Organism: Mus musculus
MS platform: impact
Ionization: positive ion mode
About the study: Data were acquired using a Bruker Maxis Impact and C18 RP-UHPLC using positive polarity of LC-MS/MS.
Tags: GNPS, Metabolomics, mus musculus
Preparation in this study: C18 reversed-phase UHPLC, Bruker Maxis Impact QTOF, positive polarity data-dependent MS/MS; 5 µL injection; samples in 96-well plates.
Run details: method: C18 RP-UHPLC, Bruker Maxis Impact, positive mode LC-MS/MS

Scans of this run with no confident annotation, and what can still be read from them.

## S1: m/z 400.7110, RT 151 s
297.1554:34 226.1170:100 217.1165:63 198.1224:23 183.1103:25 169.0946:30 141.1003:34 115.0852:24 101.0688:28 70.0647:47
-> Small ions: 115.0852 C5H11N2O+, 101.0688 C4H9N2O+, 70.0647 C4H8N+.

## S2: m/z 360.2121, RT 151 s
215.1372:63[C10H19N2O3+] 197.1271:49[C10H17N2O2+] 173.1261:31[C8H17N2O2+] 156.0741:100[C6H10N3O2+] 130.0838:20[C6H12NO2+] 120.0799:37 110.0704:57[C5H8N3+] 102.0532:38[C4H8NO2+] 86.0957:65[C5H12N+] 84.0444:22[C4H6NO+]
-> Tentatively Glu-Val-Leu, CC(C)CC(NC(=O)C(NC(=O)C(N)CCC(=O)O)C(C)C)C(=O)O or a related isomer (C16H29N3O6, [M+H]+). This scan alone may not settle the call.
Possible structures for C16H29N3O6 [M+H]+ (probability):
Glu-Val-Leu, CC(C)CC(NC(=O)C(NC(=O)C(N)CCC(=O)O)C(C)C)C(=O)O 10%
Glu-Leu-Val, CC(C)CC(NC(=O)C(N)CCC(=O)O)C(=O)NC(C(=O)O)C(C)C 8%
Glu-Val-Ile, CCC(C)C(NC(=O)C(NC(=O)C(N)CCC(=O)O)C(C)C)C(=O)O 4%
Glu-Ile-Val, CCC(C)C(NC(=O)C(N)CCC(=O)O)C(=O)NC(C(=O)O)C(C)C 3%
something else 75%

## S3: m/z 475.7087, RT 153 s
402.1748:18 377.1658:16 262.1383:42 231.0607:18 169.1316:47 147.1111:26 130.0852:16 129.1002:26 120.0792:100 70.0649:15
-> Small ions: 70.0649 C4H8N+.

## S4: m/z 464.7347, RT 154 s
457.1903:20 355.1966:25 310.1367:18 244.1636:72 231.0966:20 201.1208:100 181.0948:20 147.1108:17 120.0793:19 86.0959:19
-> Small ions: 147.1108 C6H15N2O2+, 86.0959 C5H12N+.

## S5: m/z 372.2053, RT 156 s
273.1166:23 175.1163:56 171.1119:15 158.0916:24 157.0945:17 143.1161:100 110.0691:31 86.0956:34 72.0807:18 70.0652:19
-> Small ions: 86.0956 C5H12N+, 72.0807 C4H10N+, 70.0652 C4H8N+.

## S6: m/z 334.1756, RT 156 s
264.1372:13 263.1378:100[C14H19N2O3+ loss of C3H5NO] 217.1291:9 169.0940:12 141.1012:30[C7H13N2O+] 129.0987:12 120.0795:27 110.0708:12[C5H8N3+] 86.0956:10[C5H12N+] 70.0648:35[C4H8N+]
-> [M+H]+ of C17H23N3O4; probably Ala-Pro-Phe, CC(N)C(=O)N1CCCC1C(=O)NC(Cc1ccccc1)C(=O)O or a near isomer.
Possible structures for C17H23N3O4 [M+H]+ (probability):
Ala-Pro-Phe, CC(N)C(=O)N1CCCC1C(=O)NC(Cc1ccccc1)C(=O)O 71%
something else 29%

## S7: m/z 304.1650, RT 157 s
188.0692:27[C11H10NO2+] 170.0587:16[C11H8NO+] 160.0933:10 159.0901:100[C10H11N2+] 146.0584:11[C9H8NO+] 144.0794:35[C10H10N+] 142.0642:8[C10H8N+] 132.0785:43[C9H10N+] 130.0644:15[C9H8N+] 120.0794:9
-> [M+H]+ of C16H21N3O3; probably tryptophylvaline, CC(C)C(NC(=O)C(N)Cc1c[nH]c2ccccc12)C(=O)O or a near isomer.
Possible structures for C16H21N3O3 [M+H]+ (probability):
tryptophylvaline, CC(C)C(NC(=O)C(N)Cc1c[nH]c2ccccc12)C(=O)O 71%
something else 29%

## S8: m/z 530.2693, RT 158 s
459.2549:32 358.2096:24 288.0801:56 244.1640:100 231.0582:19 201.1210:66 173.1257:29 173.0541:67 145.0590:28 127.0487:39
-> Small ions: 145.0590 C5H9N2O3+.

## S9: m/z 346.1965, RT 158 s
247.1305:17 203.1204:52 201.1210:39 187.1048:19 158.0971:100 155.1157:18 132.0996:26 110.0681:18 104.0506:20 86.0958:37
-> Likely formula C15H27N3O6 ([M+H]+, ion C15H28N3O6+).

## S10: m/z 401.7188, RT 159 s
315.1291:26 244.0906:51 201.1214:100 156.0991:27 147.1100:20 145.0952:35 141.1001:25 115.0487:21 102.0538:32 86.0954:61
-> Small ions: 145.0952 C6H13N2O2+, 115.0487 C4H7N2O2+, 102.0538 C4H8NO2+, 86.0954 C5H12N+.

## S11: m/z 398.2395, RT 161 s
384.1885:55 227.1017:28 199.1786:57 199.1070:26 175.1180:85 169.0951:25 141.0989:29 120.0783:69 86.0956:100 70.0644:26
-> Small ions: 86.0956 C5H12N+, 70.0644 C4H8N+.

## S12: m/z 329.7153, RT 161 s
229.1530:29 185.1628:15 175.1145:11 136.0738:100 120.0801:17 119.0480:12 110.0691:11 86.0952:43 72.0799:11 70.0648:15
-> Small ions: 86.0952 C5H12N+, 72.0799 C4H10N+, 70.0648 C4H8N+.

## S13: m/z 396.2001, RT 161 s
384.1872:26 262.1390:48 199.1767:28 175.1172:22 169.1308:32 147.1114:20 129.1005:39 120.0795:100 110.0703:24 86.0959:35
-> Small ions: 86.0959 C5H12N+.

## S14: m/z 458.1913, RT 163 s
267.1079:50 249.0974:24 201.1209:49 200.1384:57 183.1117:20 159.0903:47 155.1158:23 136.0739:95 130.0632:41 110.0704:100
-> Unassigned.

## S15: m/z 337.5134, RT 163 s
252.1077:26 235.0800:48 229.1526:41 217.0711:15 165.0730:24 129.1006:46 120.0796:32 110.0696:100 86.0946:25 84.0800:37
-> Small ions: 86.0946 C5H12N+, 84.0800 C5H10N+.

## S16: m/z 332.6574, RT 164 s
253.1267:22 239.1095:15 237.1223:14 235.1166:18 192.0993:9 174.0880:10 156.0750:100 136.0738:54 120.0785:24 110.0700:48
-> Unknown.

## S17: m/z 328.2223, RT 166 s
216.1422:9 215.1368:100[C10H19N2O3+] 211.1409:3 183.1482:5[C10H19N2O+] 169.1313:6[C9H17N2O+] 129.1006:4 120.0788:6 110.0696:8[C5H8N3+] 86.0958:12[C5H12N+] 70.0646:18[C4H8N+]
-> Tentatively Ile-Pro-Val, CCC(C)C(N)C(=O)N1CCCC1C(=O)NC(C(=O)O)C(C)C or a related isomer (C16H29N3O4, [M+H]+).
Possible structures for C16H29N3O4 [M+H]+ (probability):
Leu-Pro-Val, CC(C)CC(N)C(=O)N1CCCC1C(=O)NC(C(=O)O)C(C)C 27%
Ile-Pro-Val, CCC(C)C(N)C(=O)N1CCCC1C(=O)NC(C(=O)O)C(C)C 23%
something else 50%

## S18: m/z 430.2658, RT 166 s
299.1697:29[C13H23N4O4+] 242.1481:58[C11H20N3O3+] 225.1217:43[C11H17N2O3+] 214.1542:31[C10H20N3O2+] 197.1269:53[C10H17N2O2+] 196.1427:30[C10H18N3O+] 195.0859:45 167.0909:24 131.1165:66[C6H15N2O+] 86.0959:100[C5H12N+]
-> Ion formula probably C19H36N5O6+.

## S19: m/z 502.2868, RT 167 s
330.1651:100 243.1317:22[C11H19N2O4+] 215.1361:38[C10H19N2O3+] 213.0855:59[C9H13N2O4+] 201.1221:22[C9H17N2O3+] 185.1252:27 185.0897:32[C8H13N2O3+] 143.1165:38[C7H15N2O+] 86.0946:30[C5H12N+] 70.0645:19[C4H8N+]
-> Ion formula probably C22H40N5O8+. This scan alone may not settle the call.

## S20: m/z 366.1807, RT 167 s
322.1861:11[C15H29KN3O2+ loss of CO2] 304.1766:11[C15H27KN3O+ loss of CH2O3] 279.1327:35[C14H24KO3+ loss of C2H5N3O] 217.1339:13[C13H22K+] 209.1014:18 192.0755:14 181.1074:20[C8H18KN2+] 172.1132:24 110.0698:100[C5H8N3+] 104.0520:14
-> Ion formula probably C16H29KN3O4+. Another ion of the same compound would help confirm this.

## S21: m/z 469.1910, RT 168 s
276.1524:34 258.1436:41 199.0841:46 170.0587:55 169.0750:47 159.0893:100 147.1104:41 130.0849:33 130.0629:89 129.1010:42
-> Small ions: 147.1104 C6H15N2O2+.

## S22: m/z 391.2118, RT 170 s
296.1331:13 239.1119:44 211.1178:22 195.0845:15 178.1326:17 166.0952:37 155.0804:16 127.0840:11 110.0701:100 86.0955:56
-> Small ions: 86.0955 C5H12N+.

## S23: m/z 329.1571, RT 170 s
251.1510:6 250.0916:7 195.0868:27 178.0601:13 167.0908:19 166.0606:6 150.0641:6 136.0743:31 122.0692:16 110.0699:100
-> Not annotated.

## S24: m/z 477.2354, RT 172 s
330.1650:71 245.1261:36[C14H17N2O2+] 233.1105:25[C9H17N2O5+] 217.1318:53[C13H17N2O+] 201.1223:20[C9H17N2O3+] 197.1263:60[C10H17N2O2+] 169.1320:100[C9H17N2O+] 143.1157:39[C7H15N2O+] 120.0786:36 86.0955:23[C5H12N+]
-> Ion formula probably C23H33N4O7+. Another ion of the same compound would help confirm this.

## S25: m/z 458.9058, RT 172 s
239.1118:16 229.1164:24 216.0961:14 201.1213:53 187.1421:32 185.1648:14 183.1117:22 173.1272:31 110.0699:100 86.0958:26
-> Small ions: 86.0958 C5H12N+.

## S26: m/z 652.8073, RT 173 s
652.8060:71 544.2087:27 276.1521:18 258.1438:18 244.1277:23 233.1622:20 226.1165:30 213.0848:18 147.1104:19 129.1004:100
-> Small ions: 147.1104 C6H15N2O2+.

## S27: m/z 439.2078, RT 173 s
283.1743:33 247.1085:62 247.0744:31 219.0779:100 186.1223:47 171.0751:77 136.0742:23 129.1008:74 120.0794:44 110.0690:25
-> Unassigned.

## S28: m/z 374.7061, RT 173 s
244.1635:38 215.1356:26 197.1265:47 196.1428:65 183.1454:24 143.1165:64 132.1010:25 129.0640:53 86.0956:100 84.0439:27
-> Small ions: 86.0956 C5H12N+, 84.0439 C4H6NO+.

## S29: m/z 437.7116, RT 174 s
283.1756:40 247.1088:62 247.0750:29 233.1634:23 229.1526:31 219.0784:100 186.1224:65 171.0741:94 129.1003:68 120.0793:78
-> Not annotated.

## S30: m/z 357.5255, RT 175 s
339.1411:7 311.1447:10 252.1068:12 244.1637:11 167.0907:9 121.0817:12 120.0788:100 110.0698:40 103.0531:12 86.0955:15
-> Small ions: 103.0531 C8H7+, 86.0955 C5H12N+.

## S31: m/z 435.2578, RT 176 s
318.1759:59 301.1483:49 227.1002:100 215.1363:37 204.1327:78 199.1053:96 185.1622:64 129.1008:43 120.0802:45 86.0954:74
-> Small ions: 86.0954 C5H12N+.

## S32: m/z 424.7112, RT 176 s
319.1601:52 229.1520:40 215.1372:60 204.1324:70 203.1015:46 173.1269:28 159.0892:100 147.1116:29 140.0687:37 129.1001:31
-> Not annotated.

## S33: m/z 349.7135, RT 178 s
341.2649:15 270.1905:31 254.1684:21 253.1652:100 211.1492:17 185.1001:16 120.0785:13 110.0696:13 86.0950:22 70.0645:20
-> Small ions: 86.0950 C5H12N+, 70.0645 C4H8N+.

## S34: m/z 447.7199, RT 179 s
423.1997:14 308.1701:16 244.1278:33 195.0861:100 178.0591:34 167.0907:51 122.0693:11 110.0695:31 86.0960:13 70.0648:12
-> Small ions: 86.0960 C5H12N+, 70.0648 C4H8N+.
